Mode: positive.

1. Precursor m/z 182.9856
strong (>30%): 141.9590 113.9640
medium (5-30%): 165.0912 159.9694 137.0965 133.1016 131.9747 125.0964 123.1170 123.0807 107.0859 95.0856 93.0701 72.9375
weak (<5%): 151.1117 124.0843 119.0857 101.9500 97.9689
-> Reads as iron adduct ion (FeC5H7N2O2+). Elutes at 257 s.

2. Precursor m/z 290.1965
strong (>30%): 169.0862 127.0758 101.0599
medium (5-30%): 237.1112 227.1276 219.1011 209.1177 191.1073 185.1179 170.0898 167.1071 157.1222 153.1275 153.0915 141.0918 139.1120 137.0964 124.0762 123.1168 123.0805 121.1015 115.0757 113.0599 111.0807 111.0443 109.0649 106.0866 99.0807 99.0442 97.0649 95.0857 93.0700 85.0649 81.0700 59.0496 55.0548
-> C14H28NO5+; most likely C14H24O5 as [M+NH4]+. No structure assigned. Elutes at 269 s.
Assigned peaks: 55.0548 C4H7+; 59.0496 C3H7O+; 81.0700 C6H9+; 85.0649 C5H9O+; 93.0700 C7H9+; 95.0857 C7H11+; 97.0649 C6H9O+; 99.0442 C5H7O2+; 99.0807 C6H11O+; 101.0599 C5H9O2+; 109.0649 C7H9O+; 111.0443 C6H7O2+; 111.0807 C7H11O+; 113.0599 C6H9O2+; 115.0757 C6H11O2+; 121.1015 C9H13+; 123.1168 C9H15+; 127.0758 C7H11O2+; 137.0964 C9H13O+; 139.1120 C9H15O+; 141.0918 C8H13O2+; 153.0915 C9H13O2+; 153.1275 C10H17O+; 157.1222 C9H17O2+; 185.1179 C10H17O3+; 191.1073 C12H15O2+; 209.1177 C12H17O3+; 227.1276 C12H19O4+

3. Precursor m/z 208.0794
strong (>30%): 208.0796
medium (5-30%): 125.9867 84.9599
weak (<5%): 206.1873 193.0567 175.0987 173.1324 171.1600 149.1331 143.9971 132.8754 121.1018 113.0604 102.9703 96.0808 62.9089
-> Low-mass fragments fit 121.1018 C9H13+, 96.0808 C6H10N+. Elutes at 258 s.

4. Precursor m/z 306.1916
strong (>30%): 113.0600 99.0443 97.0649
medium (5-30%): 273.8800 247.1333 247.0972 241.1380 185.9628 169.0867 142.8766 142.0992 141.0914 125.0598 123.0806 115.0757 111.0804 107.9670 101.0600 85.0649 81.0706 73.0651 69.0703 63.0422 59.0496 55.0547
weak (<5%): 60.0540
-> C14H28NO6+; most likely C14H24O6 as [M+NH4]+. No structure assigned. Elutes at 257 s.
Assigned peaks: 55.0547 C4H7+; 59.0496 C3H7O+; 69.0703 C5H9+; 73.0651 C4H9O+; 81.0706 C6H9+; 85.0649 C5H9O+; 97.0649 C6H9O+; 99.0443 C5H7O2+; 101.0600 C5H9O2+; 111.0804 C7H11O+; 113.0600 C6H9O2+; 115.0757 C6H11O2+; 125.0598 C7H9O2+; 141.0914 C8H13O2+

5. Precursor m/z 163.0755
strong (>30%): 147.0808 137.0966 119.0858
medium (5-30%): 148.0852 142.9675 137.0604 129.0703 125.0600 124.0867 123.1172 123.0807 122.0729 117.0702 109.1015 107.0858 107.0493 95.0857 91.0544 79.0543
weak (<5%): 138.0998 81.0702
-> Ion formula C10H11O2+; adduct and structure open. Elutes at 257 s.

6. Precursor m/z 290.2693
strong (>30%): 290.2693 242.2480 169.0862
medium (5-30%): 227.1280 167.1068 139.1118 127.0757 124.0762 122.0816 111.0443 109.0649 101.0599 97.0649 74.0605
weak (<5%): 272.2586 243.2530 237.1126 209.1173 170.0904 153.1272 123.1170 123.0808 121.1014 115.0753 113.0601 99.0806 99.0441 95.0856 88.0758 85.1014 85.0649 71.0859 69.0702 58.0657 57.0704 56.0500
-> C16H36NO3+; most likely C16H35NO3 as [M+H]+. No structure assigned. Elutes at 272 s.
Assigned peaks: 56.0500 C3H6N+; 57.0704 C4H9+; 58.0657 C3H8N+; 69.0702 C5H9+; 71.0859 C5H11+; 74.0605 C3H8NO+; 85.0649 C5H9O+; 85.1014 C6H13+; 88.0758 C4H10NO+; 95.0856 C7H11+; 97.0649 C6H9O+; 99.0441 C5H7O2+; 99.0806 C6H11O+; 101.0599 C5H9O2+; 109.0649 C7H9O+; 113.0601 C6H9O2+; 115.0753 C6H11O2+; 121.1014 C9H13+; 122.0816 C4H12NO3+; 123.1170 C9H15+; 127.0757 C7H11O2+; 139.1118 C9H15O+; 153.1272 C10H17O+; 242.2480 C15H32NO+; 272.2586 C16H34NO2+; 290.2693 C16H36NO3+ precursor
Possible structures for C16H35NO3 [M+H]+ (probability): N,N-bis(2-hydroxyethyl)dodecan-1-amine oxide, CCCCCCCCCCCC[N+]([O-])(CCO)CCO, p=0.21; none of these, p=0.79

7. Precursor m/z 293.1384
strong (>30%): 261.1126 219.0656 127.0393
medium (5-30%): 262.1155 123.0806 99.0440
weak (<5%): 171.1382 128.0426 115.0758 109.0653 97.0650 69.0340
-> Tentative composition C16H21O5+. Elutes at 262 s.
Assigned peaks: 97.0650 C6H9O+; 99.0440 C5H7O2+; 127.0393 C6H7O3+; 219.0656 C12H11O4+; 261.1126 C15H17O4+

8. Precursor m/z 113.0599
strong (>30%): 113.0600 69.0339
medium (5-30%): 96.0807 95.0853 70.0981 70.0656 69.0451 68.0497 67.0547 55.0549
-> Neutral losses: CH2O2 to 67.0547. Low-mass fragments fit 69.0451 C3H5N2+, 69.0339 C4H5O+, 68.0497 C4H6N+, 67.0547 C5H7+, 55.0549 C4H7+. Elutes at 268 s.

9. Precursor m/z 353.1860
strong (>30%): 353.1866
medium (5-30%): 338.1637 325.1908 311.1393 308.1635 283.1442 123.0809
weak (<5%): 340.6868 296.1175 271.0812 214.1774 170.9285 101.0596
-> C21H25N2O3+; most likely C21H24N2O3 as [M+H]+. No structure assigned. Elutes at 258 s.
Assigned peaks: 101.0596 C5H9O2+; 283.1442 C17H19N2O2+; 296.1175 C17H16N2O3+•; 311.1393 C18H19N2O3+; 325.1908 C20H25N2O2+; 338.1637 C20H22N2O3+•; 353.1866 C21H25N2O3+ precursor
Possible structures for C21H24N2O3 [M+H]+ (probability): CC(C)N1C(=O)C(C)(C)c2cc3[nH]c4c(c3cc21)CCCC(C=O)C4=O, p=0.36; none of these, p=0.64

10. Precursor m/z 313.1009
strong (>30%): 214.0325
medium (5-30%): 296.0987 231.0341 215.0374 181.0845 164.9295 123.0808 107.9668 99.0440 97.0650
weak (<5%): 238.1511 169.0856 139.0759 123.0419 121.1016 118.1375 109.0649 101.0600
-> Tentative formulas, best first: C17H17N2O2S+, score 0.69; C11H18N2NaO7+, score 0.16. Top candidate: [M+H]+ of C17H16N2O2S. If C17H17N2O2S+: assigned ions: 214.0325 C12H8NOS+, 139.0759 C8H11O2+, 101.0600 C5H9O2+, 99.0440 C5H7O2+, 97.0650 C6H9O+. Elutes at 253 s.

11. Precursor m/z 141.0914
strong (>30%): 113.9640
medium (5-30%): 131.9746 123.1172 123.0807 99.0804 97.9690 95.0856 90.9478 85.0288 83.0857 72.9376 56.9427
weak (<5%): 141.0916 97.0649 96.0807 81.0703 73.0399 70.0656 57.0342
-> C8H13O2+; most likely C8H12O2 as [M+H]+. No structure assigned. Some main peaks are unassigned, so the spectrum may be mixed. Elutes at 258 s.

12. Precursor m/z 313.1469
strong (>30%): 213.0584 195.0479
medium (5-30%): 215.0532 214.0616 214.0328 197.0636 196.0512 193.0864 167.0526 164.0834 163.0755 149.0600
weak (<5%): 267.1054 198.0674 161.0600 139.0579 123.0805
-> Tentative formulas, best first: C16H25O4S+, score 0.48. Elutes at 260 s.

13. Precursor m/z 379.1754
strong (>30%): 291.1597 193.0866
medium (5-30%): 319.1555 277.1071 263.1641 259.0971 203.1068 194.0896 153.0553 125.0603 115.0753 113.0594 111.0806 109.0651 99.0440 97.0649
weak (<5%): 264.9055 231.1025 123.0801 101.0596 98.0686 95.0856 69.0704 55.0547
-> C20H27O7+; most likely C20H26O7 as [M+H]+. No structure assigned. Elutes at 265 s.
Assigned peaks: 95.0856 C7H11+; 97.0649 C6H9O+; 99.0440 C5H7O2+; 101.0596 C5H9O2+; 109.0651 C7H9O+; 111.0806 C7H11O+; 113.0594 C6H9O2+; 115.0753 C6H11O2+; 125.0603 C7H9O2+; 153.0553 C8H9O3+; 193.0866 C11H13O3+; 203.1068 C13H15O2+; 231.1025 C14H15O3+; 259.0971 C15H15O4+; 263.1641 C16H23O3+; 277.1071 C15H17O5+; 291.1597 C17H23O4+; 319.1555 C18H23O5+

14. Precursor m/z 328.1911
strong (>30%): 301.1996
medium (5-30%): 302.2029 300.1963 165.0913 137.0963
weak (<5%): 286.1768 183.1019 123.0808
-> Ion formula C20H26NO3+; adduct and structure open. This scan alone may not settle the call. Some main peaks are unassigned, so the spectrum may be mixed. Elutes at 267 s.

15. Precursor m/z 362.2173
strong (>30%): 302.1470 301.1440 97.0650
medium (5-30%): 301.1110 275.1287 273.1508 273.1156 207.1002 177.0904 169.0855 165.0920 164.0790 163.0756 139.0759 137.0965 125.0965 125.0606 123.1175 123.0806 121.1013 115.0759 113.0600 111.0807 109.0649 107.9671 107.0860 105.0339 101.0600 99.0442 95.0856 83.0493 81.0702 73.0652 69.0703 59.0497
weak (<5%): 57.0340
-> Ion formula C17H32NO7+; adduct and structure open. This scan alone may not settle the call. Some main peaks are unassigned, so the spectrum may be mixed. Elutes at 268 s.

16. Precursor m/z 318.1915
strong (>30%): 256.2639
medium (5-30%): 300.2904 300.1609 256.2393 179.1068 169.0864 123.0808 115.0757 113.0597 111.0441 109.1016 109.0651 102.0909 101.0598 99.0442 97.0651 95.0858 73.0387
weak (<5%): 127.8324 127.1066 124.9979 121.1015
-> Ion formula C15H28NO6+; adduct and structure open. This scan alone may not settle the call. Elutes at 272 s.

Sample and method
Source: Homo sapiens
Instrument: Q Exactive
Run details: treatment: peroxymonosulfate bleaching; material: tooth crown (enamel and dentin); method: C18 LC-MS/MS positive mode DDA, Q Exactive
Dataset: phase 3 300 human teeth samples
